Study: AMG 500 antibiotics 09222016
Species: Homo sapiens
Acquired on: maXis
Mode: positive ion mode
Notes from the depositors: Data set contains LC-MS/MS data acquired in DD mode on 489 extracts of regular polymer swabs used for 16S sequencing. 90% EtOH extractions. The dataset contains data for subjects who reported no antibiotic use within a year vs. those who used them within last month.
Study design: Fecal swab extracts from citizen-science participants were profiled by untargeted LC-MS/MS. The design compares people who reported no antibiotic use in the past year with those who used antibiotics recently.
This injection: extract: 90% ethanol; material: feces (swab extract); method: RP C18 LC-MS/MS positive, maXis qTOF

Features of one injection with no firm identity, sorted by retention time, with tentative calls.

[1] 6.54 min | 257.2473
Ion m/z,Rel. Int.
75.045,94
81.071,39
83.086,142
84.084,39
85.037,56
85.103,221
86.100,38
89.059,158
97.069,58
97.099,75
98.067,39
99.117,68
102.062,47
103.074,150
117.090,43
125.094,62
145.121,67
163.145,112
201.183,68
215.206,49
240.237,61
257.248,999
Ion formula C16H33O2+; adduct and structure open.

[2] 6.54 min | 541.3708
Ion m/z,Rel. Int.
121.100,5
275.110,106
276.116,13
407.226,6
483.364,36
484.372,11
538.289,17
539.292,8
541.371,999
Likely CCCCCCCCCCCCCCCCCC(=O)OCCOCCOCCOCCOCC(=O)O or a close isomer (C28H54O8, [M+Na]+). (p = 0.77).
Assigned peaks: 121.100 C9H13+; 275.110 C10H20NaO7+; 483.364 C26H52NaO6+ (loss of C2H2O2); 541.371 C28H54NaO8+ precursor
Structure candidates for C28H54O8 [M+Na]+, most likely first: CCCCCCCCCCCCCCCCCC(=O)OCCOCCOCCOCCOCC(=O)O, p=0.77; none of these, p=0.23

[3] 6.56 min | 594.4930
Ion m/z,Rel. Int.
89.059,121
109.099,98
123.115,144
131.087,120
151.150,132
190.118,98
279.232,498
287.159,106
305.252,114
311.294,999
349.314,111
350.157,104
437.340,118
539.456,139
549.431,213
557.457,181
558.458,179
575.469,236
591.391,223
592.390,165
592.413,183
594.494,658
Ion formula probably C32H68NO8+.

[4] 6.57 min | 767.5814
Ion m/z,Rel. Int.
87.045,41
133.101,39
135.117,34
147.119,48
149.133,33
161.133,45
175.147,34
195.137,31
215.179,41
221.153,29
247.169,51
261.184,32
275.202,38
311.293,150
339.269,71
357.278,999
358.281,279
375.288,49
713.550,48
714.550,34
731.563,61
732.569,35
Tentatively CC(CCC(=O)OC1CCC2(C)C(CCC3C2CC(O)C2(C)C(C(C)CCC(=O)O)CCC32)C1)C1CCC2C3CCC4CC(O)CCC4(C)C3CC(O)C12C or a related isomer (C48H78O7, [M+H]+). Class: Steroids and steroid derivatives. (p = 0.52).
Assigned peaks: 87.045 C4H7O2+; 161.133 C12H17+; 215.179 C16H23+; 247.169 C16H23O2+; 311.293 C20H39O2+; 339.269 C24H35O+; 357.278 C24H37O2+; 375.288 C24H39O3+; 713.550 C48H73O4+ (loss of 3 H2O); 731.563 C48H75O5+ (loss of 2 H2O)

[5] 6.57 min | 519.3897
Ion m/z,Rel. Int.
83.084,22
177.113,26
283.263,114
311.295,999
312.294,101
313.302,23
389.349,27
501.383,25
Tentatively CCCCCCCCCCCCCCCCCC(=O)OCCOCCOCCOCCOCC(=O)O or a related isomer (C28H54O8, [M+H]+). Another ion of the same compound would help confirm this. (p = 0.54).
Assigned peaks: 283.263 C18H35O2+; 311.295 C20H39O2+

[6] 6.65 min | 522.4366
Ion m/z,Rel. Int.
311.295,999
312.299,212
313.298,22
Ion formula C28H60NO7+; adduct and structure open. Much of the strong signal is not assigned to this ion.

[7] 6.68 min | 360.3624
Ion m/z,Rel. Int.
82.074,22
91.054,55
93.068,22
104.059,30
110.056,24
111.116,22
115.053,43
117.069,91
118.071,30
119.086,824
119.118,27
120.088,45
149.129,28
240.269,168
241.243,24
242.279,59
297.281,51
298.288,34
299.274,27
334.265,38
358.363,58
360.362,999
Tentatively Cetalkonium, CCCCCCCCCCCCCCCC[N+](C)(C)Cc1ccccc1 or a related isomer (C25H46N, [M]+). Class: Benzene and substituted derivatives. This scan alone may not settle the call. (p = 0.54).
Assigned peaks: 91.054 C7H7+; 117.069 C9H9+; 119.086 C9H11+; 240.269 C16H34N+ (loss of C9H12); 360.362 C25H46N+ precursor
Structure candidates for C25H46N [M]+, most likely first: Cetalkonium, CCCCCCCCCCCCCCCC[N+](C)(C)Cc1ccccc1, p=0.54; none of these, p=0.46

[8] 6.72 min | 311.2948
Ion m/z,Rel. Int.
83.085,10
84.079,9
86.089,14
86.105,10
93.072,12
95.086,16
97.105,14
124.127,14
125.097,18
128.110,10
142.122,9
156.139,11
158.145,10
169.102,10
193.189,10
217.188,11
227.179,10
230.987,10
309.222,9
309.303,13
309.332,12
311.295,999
Ion formula probably C20H39O2+.

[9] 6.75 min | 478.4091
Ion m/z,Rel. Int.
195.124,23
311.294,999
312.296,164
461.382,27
Ion formula C26H56NO6+; adduct and structure open. Much of the strong signal is not assigned to this ion.

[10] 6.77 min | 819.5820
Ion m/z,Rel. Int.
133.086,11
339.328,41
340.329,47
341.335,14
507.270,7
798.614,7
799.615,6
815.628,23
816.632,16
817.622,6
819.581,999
Ion formula probably C42H84NaO13+. Another ion of the same compound would help confirm this.

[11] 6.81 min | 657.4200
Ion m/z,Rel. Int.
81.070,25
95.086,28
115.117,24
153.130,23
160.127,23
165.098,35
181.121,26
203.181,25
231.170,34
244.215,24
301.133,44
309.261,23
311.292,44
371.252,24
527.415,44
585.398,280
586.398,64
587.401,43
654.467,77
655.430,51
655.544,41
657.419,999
By mass alone: 95.086 C7H11+, 81.070 C6H9+.

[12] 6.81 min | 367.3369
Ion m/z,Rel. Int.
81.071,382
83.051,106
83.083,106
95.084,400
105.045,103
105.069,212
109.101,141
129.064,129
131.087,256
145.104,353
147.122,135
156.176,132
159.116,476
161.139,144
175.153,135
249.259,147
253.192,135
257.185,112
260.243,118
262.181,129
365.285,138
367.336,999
By mass alone: 161.139 C6H17N4O+, 109.101 C8H13+, 105.045 C6H5N2+.

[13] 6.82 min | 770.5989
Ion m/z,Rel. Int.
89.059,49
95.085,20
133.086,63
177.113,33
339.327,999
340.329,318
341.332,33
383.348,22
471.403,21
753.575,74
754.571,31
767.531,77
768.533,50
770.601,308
Likely formula C40H80O12 ([M+NH4]+, ion C40H84NO12+). Another ion of the same compound would help confirm this. (p = 0.70).
Assigned peaks: 89.059 C4H9O2+; 133.086 C6H13O3+; 339.327 C22H43O2+; 753.575 C40H81O12+ (loss of NH3)

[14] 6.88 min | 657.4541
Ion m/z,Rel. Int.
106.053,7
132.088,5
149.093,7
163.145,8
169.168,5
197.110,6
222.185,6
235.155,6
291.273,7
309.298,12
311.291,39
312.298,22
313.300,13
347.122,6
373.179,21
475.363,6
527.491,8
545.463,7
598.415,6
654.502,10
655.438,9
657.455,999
Ion formula probably C34H66NaO10+. This scan alone may not settle the call.

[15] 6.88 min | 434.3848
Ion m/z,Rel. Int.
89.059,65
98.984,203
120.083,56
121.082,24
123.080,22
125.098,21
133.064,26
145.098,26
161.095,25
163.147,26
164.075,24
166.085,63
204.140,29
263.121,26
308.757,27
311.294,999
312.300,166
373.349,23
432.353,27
Ion formula C24H52NO5+; adduct and structure open. Much of the strong signal is not assigned to this ion.

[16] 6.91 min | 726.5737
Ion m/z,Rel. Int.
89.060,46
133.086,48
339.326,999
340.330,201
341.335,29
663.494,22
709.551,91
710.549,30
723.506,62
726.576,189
Likely formula C38H76O11 ([M+NH4]+, ion C38H80NO11+). (p = 0.77).
Assigned peaks: 339.326 C22H43O2+; 726.576 C38H80NO11+ precursor
Structure candidates for C38H76O11 [M+NH4]+, most likely first: CCCCCCCCC=CCCCCCCCCOCCOCCOCCOCCOCCOCCOCCOCCOCCOCCO, p=0.23; CCCCCCCCCCCCCCCCCCCC(=O)OCCOCCOCCOCCOCCOCCOCCOCCOCCO (in silico), p=0.11; none of these, p=0.66

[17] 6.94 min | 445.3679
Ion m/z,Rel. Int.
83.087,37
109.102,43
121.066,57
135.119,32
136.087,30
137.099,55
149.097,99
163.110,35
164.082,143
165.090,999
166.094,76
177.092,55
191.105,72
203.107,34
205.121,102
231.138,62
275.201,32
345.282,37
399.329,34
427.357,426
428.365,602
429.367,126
Likely formula C29H48O3 ([M+H]+, ion C29H49O3+). Class: Prenol lipids. (p = 0.85).
Assigned peaks: 109.102 C8H13+; 165.090 C10H13O2+; 191.105 C12H15O2+; 231.138 C15H19O2+; 427.357 C29H47O2+ (loss of H2O); 428.365 C29H48O2+•
Structure candidates for C29H48O3 [M+H]+, most likely first: Cc1c(C)c2c(c(C)c1O)CC(=O)C(C)(CCCC(C)CCCC(C)CCCC(C)C)O2, p=0.17; Cc1c(C)c2c(c(C)c1O)CCC(C)(CCCC(C)CCCC(C)CCCC1(C)CO1)O2 (in silico), p=0.06; none of these, p=0.77

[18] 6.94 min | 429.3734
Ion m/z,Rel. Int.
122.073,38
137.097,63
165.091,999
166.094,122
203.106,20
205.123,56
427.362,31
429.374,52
Ion formula C29H49O2+; adduct and structure open. This scan alone may not settle the call. (p = 0.95).
Assigned peaks: 165.091 C10H13O2+; 429.374 C29H49O2+ precursor

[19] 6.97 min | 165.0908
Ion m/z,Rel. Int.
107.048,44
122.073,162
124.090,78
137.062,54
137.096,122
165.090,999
Likely formula C10H12O2 ([M+H]+, ion C10H13O2+). (p = 0.89).
Assigned peaks: 122.073 C8H10O+•; 137.096 C9H13O+ (loss of CO); 165.090 C10H13O2+ precursor
Structure candidates for C10H12O2 [M+H]+, most likely first: 4-Methoxy-2,3-dimethylbenzaldehyde, COc1ccc(C=O)c(C)c1C, p=0.14; 3-ethyl-4-methoxybenzaldehyde, CCc1cc(C=O)ccc1OC, p=0.06; 4-Methoxy-2,5-dimethylbenzaldehyde, COc1cc(C)c(C=O)cc1C, p=0.04; none of these, p=0.76

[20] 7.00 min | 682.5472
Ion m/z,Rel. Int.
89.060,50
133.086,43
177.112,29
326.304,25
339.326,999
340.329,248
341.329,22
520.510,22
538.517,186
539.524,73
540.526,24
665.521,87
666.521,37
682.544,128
Likely formula C36H72O10 ([M+NH4]+, ion C36H76NO10+). (p = 0.86).
Assigned peaks: 339.326 C22H43O2+; 538.517 C34H68NO3+ (loss of C2H8O7); 665.521 C36H73O10+ (loss of NH3); 682.544 C36H76NO10+ precursor
Structure candidates for C36H72O10 [M+NH4]+, most likely first: CCCCCCCCCCCCCCCCCCCC(=O)OCCOCCOCCOCCOCCOCCOCCOCCO (in silico), p=0.18; CCCCCCCCC=CCCCCCCCCOCCOCCOCCOCCOCCOCCOCCOCCOCCO, p=0.05; none of these, p=0.77

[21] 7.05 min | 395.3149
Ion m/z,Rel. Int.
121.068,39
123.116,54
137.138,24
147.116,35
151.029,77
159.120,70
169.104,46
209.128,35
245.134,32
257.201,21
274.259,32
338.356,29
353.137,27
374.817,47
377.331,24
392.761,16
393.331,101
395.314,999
Ion formula probably C22H44NaO4+. This scan alone may not settle the call.

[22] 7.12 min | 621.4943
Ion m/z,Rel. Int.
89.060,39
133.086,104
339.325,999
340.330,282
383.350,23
Likely formula C34H68O9 ([M+H]+, ion C34H69O9+). (p = 0.90).
Assigned peaks: 339.325 C22H43O2+
Structure candidates for C34H68O9 [M+H]+, most likely first: CCCCCCCCCCCCCCCCCCCC(=O)OCCOCCOCCOCCOCCOCCOCCO (in silico), p=0.20; none of these, p=0.80
